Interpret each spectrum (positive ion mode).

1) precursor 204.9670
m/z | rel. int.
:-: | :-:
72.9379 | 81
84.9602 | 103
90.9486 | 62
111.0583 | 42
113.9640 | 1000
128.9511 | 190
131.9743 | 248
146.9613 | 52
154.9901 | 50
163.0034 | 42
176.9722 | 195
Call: Reads as inorganic or metal-containing ion. tR 6.4 min.

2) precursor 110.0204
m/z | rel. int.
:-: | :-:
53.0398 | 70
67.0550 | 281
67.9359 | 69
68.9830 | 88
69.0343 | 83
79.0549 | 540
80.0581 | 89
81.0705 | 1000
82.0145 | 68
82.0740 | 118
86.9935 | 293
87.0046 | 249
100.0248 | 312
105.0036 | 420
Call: Unknown. tR 8.7 min.

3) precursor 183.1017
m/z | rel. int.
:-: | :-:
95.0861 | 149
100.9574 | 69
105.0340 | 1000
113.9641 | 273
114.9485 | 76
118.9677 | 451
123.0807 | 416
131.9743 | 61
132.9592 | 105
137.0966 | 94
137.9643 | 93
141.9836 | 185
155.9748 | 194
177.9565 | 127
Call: Ion formula probably C10H15O3+. This spectrum alone may not be enough to confirm it. tR 13.9 min.
Peaks: 137.0966: C9H13O+; 123.0807: C8H11O+; 105.0340: C7H5O+; 95.0861: C7H11+

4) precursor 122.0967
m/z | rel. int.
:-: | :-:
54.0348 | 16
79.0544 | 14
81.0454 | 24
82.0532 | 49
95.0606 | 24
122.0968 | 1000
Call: Ion formula probably C8H12N+. A better scan would help confirm this. tR 12.9 min.

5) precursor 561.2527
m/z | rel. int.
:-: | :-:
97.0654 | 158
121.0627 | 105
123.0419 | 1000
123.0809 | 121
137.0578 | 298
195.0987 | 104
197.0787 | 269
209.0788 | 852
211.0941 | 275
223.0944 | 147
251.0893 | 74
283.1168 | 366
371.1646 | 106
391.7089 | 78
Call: Small ions: 123.0809 C8H11O+, 97.0654 C6H9O+. tR 10.2 min.

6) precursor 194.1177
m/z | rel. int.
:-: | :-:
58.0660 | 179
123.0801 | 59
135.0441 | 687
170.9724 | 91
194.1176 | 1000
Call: Tentatively (4-carboxyphenyl)methyl-trimethylazanium, C[N+](C)(C)Cc1ccc(C(=O)O)cc1 or a related isomer (C11H16NO2, [M]+). tR 8.6 min.
Chance of each structure for C11H16NO2 [M]+: 34% (4-carboxyphenyl)methyl-trimethylazanium, C[N+](C)(C)Cc1ccc(C(=O)O)cc1; 6% (3-carboxyphenyl)methyl-trimethylazanium, C[N+](C)(C)Cc1cccc(C(=O)O)c1; 60% none of these
Peaks: 194.1176: precursor; 135.0441: C8H7O2+; 123.0801: C8H11O+; 58.0660: C3H8N+

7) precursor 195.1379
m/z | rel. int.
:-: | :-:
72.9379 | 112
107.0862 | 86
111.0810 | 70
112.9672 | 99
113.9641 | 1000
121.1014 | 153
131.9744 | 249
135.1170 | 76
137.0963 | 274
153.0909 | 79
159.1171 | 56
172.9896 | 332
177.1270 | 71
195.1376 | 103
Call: Ion C12H19O2+, likely [M+H]+ of C12H18O2; structure open. Some main peaks are unassigned, so the spectrum may be mixed. tR 13.9 min.

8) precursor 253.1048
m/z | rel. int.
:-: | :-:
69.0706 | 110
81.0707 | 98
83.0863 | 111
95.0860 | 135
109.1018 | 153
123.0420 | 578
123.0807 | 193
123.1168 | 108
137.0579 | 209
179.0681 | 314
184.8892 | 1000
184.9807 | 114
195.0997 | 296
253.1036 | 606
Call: Ion C11H18NaO5+, likely [M+Na]+ of C11H18O5; structure open. tR 13.8 min.
Peaks: 253.1036: precursor; 195.0997: C9H16NaO3+; 179.0681: C8H12NaO3+; 137.0579: C6H10NaO2+; 123.1168: C9H15+; 123.0807: C8H11O+; 123.0420: C5H8NaO2+; 109.1018: C8H13+; 95.0860: C7H11+; 83.0863: C6H11+; 81.0707: C6H9+; 69.0706: C5H9+

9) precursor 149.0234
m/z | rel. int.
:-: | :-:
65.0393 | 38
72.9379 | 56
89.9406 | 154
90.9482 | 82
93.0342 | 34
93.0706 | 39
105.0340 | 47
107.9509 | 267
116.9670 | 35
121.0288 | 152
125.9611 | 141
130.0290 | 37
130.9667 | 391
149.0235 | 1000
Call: Reads as inorganic or metal-containing ion. tR 8.6 min.

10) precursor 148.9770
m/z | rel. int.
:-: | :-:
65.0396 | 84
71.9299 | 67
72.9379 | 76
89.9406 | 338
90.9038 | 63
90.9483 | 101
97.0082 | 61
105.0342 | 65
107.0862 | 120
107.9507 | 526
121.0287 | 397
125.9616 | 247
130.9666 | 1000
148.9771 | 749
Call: Reads as inorganic or metal-containing ion. tR 7.6 min.

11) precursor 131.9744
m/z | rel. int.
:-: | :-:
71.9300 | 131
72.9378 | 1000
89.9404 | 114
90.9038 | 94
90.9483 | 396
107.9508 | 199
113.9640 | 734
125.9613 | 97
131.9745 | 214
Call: Reads as inorganic or metal-containing ion. tR 8.3 min.

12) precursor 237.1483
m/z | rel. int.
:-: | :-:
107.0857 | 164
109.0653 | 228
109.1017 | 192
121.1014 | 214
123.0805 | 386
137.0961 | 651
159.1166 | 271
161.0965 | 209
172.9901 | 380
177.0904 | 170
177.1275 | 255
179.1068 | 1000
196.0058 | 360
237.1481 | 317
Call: Ion C14H21O3+, likely [M+H]+ of C14H20O3; structure open. tR 10.2 min.
Peaks: 237.1481: precursor; 179.1068: C11H15O2+; 177.1275: C12H17O+; 161.0965: C11H13O+; 159.1166: C12H15+; 137.0961: C9H13O+; 123.0805: C8H11O+; 121.1014: C9H13+; 109.1017: C8H13+; 109.0653: C7H9O+; 107.0857: C8H11+

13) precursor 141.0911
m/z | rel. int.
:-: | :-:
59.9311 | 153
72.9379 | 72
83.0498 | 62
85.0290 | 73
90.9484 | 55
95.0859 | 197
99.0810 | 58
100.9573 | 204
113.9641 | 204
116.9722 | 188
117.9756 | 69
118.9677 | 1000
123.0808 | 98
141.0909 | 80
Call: Ion C8H13O2+, likely [M+H]+ of C8H12O2; structure open. Some main peaks are unassigned, so the spectrum may be mixed. tR 13.9 min.

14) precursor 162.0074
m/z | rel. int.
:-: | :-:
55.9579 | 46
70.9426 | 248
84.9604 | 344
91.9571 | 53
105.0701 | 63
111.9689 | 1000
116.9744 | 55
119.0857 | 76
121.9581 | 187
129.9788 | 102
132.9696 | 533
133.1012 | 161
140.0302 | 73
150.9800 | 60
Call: Reads as inorganic or metal-containing ion. tR 6.3 min.

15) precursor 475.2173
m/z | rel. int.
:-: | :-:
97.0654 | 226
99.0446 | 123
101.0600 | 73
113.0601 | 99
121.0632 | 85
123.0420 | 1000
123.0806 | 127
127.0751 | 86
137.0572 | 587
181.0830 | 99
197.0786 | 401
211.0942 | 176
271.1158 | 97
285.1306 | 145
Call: Small ions: 123.0806 C8H11O+, 113.0601 C6H9O2+, 101.0600 C5H9O2+, 99.0446 C5H7O2+, 97.0654 C6H9O+. tR 10.2 min.

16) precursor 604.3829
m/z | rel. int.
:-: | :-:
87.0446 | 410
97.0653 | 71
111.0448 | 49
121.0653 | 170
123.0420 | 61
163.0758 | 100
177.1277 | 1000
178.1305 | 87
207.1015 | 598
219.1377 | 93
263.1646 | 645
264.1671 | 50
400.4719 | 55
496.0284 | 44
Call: [M+NH4]+ of C34H50O8, probably Cc1cc(CCC(=O)OCCOCCOCCOC(=O)CCc2cc(C)c(O)c(C(C)(C)C)c2)cc(C(C)(C)C)c1O. Likely class: Benzene and substituted derivatives. tR 10.6 min.
Chance of each structure for C34H50O8 [M+NH4]+: 84% Cc1cc(CCC(=O)OCCOCCOCCOC(=O)CCc2cc(C)c(O)c(C(C)(C)C)c2)cc(C(C)(C)C)c1O; 16% none of these
Peaks: 263.1646: C16H23O3+ (piece *CCOC(=O)CCc1cc(C)c(O)c(C(C)(C)C)c1); 219.1377: C14H19O2+ (piece *C(=O)CCc1cc(C)c(O)c(C(C)(C)C)c1); 207.1015: C12H15O3+; 177.1277: C12H17O+ (piece *Cc1cc(C)c(O)c(C(C)(C)C)c1); 163.0758: C10H11O2+; 121.0653: C8H9O+; 111.0448: C6H7O2+; 97.0653: C6H9O+; 87.0446: C4H7O2+

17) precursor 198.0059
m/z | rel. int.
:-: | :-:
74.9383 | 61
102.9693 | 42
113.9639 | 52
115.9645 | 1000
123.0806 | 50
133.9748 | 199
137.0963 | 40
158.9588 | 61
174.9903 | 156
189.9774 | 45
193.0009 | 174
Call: Reads as inorganic or metal-containing ion. tR 14.0 min.

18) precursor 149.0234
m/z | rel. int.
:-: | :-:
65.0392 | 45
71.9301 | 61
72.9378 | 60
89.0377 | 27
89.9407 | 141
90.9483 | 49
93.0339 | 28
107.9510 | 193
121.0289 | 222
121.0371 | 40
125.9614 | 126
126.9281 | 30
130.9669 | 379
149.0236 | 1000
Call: Reads as inorganic or metal-containing ion. tR 9.6 min.

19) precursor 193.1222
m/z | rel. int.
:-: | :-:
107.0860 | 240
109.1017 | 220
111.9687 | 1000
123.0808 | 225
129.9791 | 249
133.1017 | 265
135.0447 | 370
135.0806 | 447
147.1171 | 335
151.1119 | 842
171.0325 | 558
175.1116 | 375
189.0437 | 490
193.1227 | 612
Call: Composition C12H17O2+; not identified further. tR 6.0 min.
Peaks: 193.1227: precursor; 175.1116: C12H15O+; 151.1119: C10H15O+; 147.1171: C11H15+; 135.0806: C9H11O+; 135.0447: C8H7O2+; 133.1017: C10H13+; 123.0808: C8H11O+; 109.1017: C8H13+; 107.0860: C8H11+

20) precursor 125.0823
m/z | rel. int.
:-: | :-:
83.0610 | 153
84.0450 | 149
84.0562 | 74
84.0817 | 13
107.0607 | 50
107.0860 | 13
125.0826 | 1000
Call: Ion formula probably C5H9N4+. tR 13.7 min.
Peaks: 125.0826: precursor; 84.0562: C3H6N3+; 83.0610: C4H7N2+

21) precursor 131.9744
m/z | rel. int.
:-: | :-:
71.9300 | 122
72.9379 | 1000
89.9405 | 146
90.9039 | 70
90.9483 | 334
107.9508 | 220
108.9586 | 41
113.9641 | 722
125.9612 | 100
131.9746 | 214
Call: Reads as inorganic or metal-containing ion. tR 7.3 min.

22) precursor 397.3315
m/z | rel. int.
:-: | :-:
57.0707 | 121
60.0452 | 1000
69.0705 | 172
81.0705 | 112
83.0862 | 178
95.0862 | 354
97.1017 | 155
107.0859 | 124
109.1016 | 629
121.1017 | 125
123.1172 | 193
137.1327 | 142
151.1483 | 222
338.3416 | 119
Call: Ion formula probably C24H45O4+. tR 10.6 min.
Peaks: 151.1483: C11H19+; 137.1327: C10H17+; 123.1172: C9H15+; 121.1017: C9H13+; 109.1016: C8H13+; 107.0859: C8H11+; 97.1017: C7H13+; 95.0862: C7H11+; 83.0862: C6H11+; 81.0705: C6H9+; 69.0705: C5H9+; 57.0707: C4H9+

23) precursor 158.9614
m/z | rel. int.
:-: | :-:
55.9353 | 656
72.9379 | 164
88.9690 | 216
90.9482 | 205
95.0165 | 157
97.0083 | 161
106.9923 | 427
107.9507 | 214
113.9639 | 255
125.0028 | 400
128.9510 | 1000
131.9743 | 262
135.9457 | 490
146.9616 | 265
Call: Reads as inorganic or metal-containing ion. tR 9.8 min.

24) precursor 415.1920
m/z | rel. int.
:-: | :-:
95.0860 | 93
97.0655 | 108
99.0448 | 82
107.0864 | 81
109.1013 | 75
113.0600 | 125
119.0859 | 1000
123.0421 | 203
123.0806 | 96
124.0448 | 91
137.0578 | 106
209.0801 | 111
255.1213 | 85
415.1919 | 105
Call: Small ions: 123.0806 C8H11O+, 119.0859 C9H11+, 113.0600 C6H9O2+, 109.1013 C8H13+, 99.0448 C5H7O2+, 97.0655 C6H9O+, 95.0860 C7H11+. tR 10.6 min.

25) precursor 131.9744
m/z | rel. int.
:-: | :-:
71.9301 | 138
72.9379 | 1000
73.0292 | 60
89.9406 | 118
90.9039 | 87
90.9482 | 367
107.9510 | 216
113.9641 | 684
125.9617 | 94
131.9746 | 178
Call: Reads as inorganic or metal-containing ion. tR 9.8 min.

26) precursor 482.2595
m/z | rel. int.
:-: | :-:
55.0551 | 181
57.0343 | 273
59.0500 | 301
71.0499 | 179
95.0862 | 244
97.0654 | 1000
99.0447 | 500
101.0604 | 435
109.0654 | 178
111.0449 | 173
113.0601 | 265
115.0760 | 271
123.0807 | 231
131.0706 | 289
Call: Ranked ion formulas (unconfirmed): C21H40NO11+ (score 0.63, explains 61%). If right, neutral C21H36O11, [M+NH4]+. Assuming C21H40NO11+: fragment formulas: 131.0706 C6H11O3+, 123.0807 C8H11O+, 115.0760 C6H11O2+, 113.0601 C6H9O2+, 111.0449 C6H7O2+, 109.0654 C7H9O+, 101.0604 C5H9O2+, 99.0447 C5H7O2+, 97.0654 C6H9O+, 95.0862 C7H11+, 71.0499 C4H7O+, 59.0500 C3H7O+, 57.0343 C3H5O+, 55.0551 C4H7+. tR 10.2 min.

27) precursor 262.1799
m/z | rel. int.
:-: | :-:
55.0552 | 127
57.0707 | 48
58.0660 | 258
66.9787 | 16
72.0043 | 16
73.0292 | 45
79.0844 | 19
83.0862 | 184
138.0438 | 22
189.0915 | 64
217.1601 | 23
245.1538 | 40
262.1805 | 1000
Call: [M+H]+ of C16H23NO2; best candidate, uncertain: Hexylcaine, CC(CNC1CCCCC1)OC(=O)c1ccccc1. Likely class: Phenol esters. tR 13.8 min.
Chance of each structure for C16H23NO2 [M+H]+: 57% Hexylcaine, CC(CNC1CCCCC1)OC(=O)c1ccccc1; 43% none of these
Peaks: 262.1805: precursor; 245.1538: C16H21O2+; 217.1601: C15H21O+; 189.0915: C12H13O2+; 83.0862: C6H11+; 73.0292: C3H5O2+; 58.0660: C3H8N+; 57.0707: C4H9+; 55.0552: C4H7+

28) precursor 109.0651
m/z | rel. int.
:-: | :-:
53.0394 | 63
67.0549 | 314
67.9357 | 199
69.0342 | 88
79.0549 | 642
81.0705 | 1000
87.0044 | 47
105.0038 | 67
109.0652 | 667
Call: Ion C7H9O+, likely [M+H]+ of C7H8O; structure open. tR 7.7 min.
Peaks: 109.0652: precursor; 81.0705: C6H9+; 79.0549: C6H7+; 69.0342: C4H5O+; 67.0549: C5H7+; 53.0394: C4H5+

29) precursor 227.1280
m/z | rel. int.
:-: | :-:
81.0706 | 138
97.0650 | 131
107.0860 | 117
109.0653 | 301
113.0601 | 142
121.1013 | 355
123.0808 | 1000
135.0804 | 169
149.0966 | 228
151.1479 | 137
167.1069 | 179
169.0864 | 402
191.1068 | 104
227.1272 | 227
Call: Ion C12H19O4+, likely [M+H]+ of C12H18O4; structure open. tR 13.9 min.
Peaks: 227.1272: precursor; 191.1068: C12H15O2+; 169.0864: C9H13O3+; 167.1069: C10H15O2+; 149.0966: C10H13O+; 135.0804: C9H11O+; 123.0808: C8H11O+; 121.1013: C9H13+; 113.0601: C6H9O2+; 109.0653: C7H9O+; 107.0860: C8H11+; 97.0650: C6H9O+; 81.0706: C6H9+

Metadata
Mass spectrometer: Q Exactive
This injection: method: C18 RP-UHPLC, positive LC-MS/MS, Q Exactive; run type: blank
Project: SEED - Hyperbaric Follow-Up Nov 2020
